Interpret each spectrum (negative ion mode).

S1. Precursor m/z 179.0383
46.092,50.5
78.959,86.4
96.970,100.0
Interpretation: Likely inorganic or metal-containing ion. A better scan would help confirm this. tR 13.1 min. Collision energy 77.

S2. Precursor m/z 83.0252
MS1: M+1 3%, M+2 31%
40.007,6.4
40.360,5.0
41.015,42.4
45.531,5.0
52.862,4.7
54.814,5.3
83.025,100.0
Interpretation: C3H3N2O-; most likely C3H4N2O as [M-H]-. No structure assigned. tR 13.1 min. Collision energy 77.
Structure candidates for C3H4N2O [M-H]-, most likely first: 45% N-cyanoacetamide, CC(=O)NC#N; 55% something else

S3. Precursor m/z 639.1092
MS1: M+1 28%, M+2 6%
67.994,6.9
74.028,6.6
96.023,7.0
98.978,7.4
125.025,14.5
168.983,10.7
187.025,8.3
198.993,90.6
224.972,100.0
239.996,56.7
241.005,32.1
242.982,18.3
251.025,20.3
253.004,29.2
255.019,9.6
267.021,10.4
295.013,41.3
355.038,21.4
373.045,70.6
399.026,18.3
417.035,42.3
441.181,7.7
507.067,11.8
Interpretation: Ion formula probably C26H23N8O8S2-. A better scan would help confirm this. tR 13.1 min. Collision energy 77.
Peaks: 125.025 C6H5O3-; 168.983 C4HN4O2S-; 187.025 C7H7O6-; 253.004 C8H5N4O4S-; 441.181 C23H21N8O2-; 507.067 C21H15N8O4S2-

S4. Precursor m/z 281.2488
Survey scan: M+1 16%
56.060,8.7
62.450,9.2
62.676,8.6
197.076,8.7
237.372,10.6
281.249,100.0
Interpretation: Ion formula C18H33O2-; adduct and structure open. A better scan would help confirm this. tR 13.1 min. Collision energy 77.

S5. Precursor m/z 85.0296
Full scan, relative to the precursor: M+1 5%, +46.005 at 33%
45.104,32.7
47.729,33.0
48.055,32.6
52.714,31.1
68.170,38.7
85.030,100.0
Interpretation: Ion formula probably C4H5O2-. A better scan would help confirm this. Some main peaks are unassigned, so the spectrum may be mixed. tR 13.1 min. Collision energy 77.

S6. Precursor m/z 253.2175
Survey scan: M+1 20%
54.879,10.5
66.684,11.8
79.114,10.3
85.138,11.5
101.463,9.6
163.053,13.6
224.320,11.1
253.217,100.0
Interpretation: Ion formula C16H29O2-; adduct and structure open. A better scan would help confirm this. tR 13.2 min. Collision energy 77.

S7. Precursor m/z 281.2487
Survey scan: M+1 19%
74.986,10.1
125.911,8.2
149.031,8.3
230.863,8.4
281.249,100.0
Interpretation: Ion formula C18H33O2-; adduct and structure open. tR 13.2 min. Collision energy 77.

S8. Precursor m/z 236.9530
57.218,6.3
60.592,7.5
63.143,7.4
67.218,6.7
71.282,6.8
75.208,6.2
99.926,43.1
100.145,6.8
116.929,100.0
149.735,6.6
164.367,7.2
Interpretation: Likely inorganic or metal-containing ion. A better scan would help confirm this. tR 13.1 min. Collision energy 77.

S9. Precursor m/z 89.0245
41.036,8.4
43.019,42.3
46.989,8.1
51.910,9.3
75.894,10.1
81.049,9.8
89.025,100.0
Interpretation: Ion formula C3H5O3-; adduct and structure open. tR 13.1 min. Collision energy 77.

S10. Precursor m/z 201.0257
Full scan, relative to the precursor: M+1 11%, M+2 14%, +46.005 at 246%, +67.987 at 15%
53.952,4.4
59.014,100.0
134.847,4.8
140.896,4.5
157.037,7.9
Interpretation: Candidate ion formulas, none certain: C5H13O4S2-, score 0.09. tR 13.1 min. Collision energy 77.

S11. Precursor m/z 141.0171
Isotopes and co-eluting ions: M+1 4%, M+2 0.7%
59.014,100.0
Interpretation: Ion formula probably C4H6NaO4-. This ion alone may not settle the call. tR 13.1 min. Collision energy 77.
Peaks: 59.014 C2H3O2- (C2H3NaO2 lost)

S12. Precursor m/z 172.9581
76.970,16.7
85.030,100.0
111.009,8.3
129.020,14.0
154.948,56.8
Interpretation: Ion formula probably C2H5O5S2-. A better scan would help confirm this. Some main peaks are unassigned, so the spectrum may be mixed. The spectrum may be mixed. tR 13.1 min. Collision energy 77.

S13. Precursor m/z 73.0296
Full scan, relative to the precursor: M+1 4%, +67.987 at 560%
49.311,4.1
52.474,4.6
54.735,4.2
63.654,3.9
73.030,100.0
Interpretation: Ion formula C3H5O2-; adduct and structure open. A better scan would help confirm this. tR 13.1 min. Collision energy 77.

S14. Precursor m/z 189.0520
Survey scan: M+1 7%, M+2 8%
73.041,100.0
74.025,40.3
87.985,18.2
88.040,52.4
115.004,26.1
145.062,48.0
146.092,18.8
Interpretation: [M-H]- of C6H10N2O5; probably Glycyl-dl-aspartic acid, NCC(=O)NC(CC(=O)O)C(=O)O or a near isomer. tR 13.1 min. Collision energy 77.
Peaks: 73.041 C2H5N2O-; 74.025 C2H4NO2-; 88.040 C3H6NO2-; 115.004 C4H3O4- (C2H6N2O lost); 145.062 C5H9N2O3- (CO2 lost)
Structure candidates for C6H10N2O5 [M-H]-, most likely first: 73% Glycyl-dl-aspartic acid, NCC(=O)NC(CC(=O)O)C(=O)O; 27% something else

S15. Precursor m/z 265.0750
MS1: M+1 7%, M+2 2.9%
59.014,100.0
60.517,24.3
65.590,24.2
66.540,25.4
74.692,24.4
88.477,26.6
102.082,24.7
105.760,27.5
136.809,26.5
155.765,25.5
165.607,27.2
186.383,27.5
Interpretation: Ion formula probably C10H17O6S-. A better scan would help confirm this. Some main peaks are unassigned, so the spectrum may be mixed. tR 13.1 min. Collision energy 77.

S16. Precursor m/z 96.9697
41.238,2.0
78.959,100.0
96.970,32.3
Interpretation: Ion formula CH2ClO3-; adduct and structure open. A better scan would help confirm this. tR 13.2 min. Collision energy 77.
Peaks: 78.959 CClO2- (H2O lost); 96.970 CH2ClO3- precursor
Structure candidates for CH3ClO3 [M-H]-, most likely first: 22% chloromethanetriol, OC(O)(O)Cl; 78% something else

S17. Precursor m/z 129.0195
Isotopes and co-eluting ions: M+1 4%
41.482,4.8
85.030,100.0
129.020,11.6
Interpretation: C5H5O4-; most likely C5H6O4 as [M-H]-. No structure assigned. A better scan would help confirm this. tR 13.1 min. Collision energy 77.
Peaks: 85.030 C4H5O2- (CO2 lost); 129.020 C5H5O4- precursor
Structure candidates for C5H6O4 [M-H]-, most likely first: 27% Monomethyl fumarate, COC(=O)C=CC(=O)O; 8% Citraconic acid, CC(=CC(=O)O)C(=O)O; 3% O=C1CCC(C(=O)O)O1; 3% 2-(4-oxooxetan-2-yl)acetic acid, O=C(O)CC1CC(=O)O1; 59% something else

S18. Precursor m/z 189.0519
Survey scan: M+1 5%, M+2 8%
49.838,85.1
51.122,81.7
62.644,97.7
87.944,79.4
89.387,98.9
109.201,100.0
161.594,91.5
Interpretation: Ion formula C6H9N2O5-; adduct and structure open. A better scan would help confirm this. Some main peaks are unassigned, so the spectrum may be mixed. tR 13.2 min. Collision energy 77.

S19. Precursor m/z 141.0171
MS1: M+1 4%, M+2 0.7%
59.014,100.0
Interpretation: Ion formula probably C4H6NaO4-. This ion alone may not settle the call. tR 13.1 min. Collision energy 77.
Peaks: 59.014 C2H3O2- (C2H3NaO2 lost)

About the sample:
Source: Escherichia coli
Acquired on: Thermo Orbitrap Exploris 240
Preparation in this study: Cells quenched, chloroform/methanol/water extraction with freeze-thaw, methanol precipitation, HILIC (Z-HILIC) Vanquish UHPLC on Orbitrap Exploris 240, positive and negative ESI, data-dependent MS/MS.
Time: 2 h
Dose: 4x MIC
Strain: clinical isolate
Material: bacterial cell pellet
Project: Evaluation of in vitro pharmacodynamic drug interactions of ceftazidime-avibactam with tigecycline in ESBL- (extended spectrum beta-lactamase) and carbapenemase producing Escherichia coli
